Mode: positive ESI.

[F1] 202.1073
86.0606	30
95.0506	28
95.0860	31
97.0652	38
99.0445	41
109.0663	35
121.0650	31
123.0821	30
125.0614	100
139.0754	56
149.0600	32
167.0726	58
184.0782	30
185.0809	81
Composition C9H16NO4+; not identified further. RT = 1.0 min

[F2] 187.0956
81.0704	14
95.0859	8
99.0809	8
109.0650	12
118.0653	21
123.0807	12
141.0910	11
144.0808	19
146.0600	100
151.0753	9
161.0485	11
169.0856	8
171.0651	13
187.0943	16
C9H15O4+; most likely C9H14O4 as [M+H]+. No structure assigned. Much of the strong signal is not assigned to this ion. RT = 1.1 min

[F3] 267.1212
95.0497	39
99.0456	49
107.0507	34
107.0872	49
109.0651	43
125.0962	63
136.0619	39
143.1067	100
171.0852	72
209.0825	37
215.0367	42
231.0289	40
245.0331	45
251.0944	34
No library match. No confident formula. Small ions: 143.1067 C8H15O2+, 136.0619 C5H6N5+, 109.0651 C7H9O+, 95.0497 C6H7O+. RT = 1.0 min

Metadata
Organism listed for the study: Bike
MS platform: Q Exactive
Preparation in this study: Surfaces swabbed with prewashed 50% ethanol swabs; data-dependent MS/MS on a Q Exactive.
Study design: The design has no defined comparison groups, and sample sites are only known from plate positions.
Run details: extract: 50% ethanol swab; material: swab of bike, helmet or lock surface; setting: bike and helmet surfaces
Data set: Wide MS Course Human Habitat Group 1
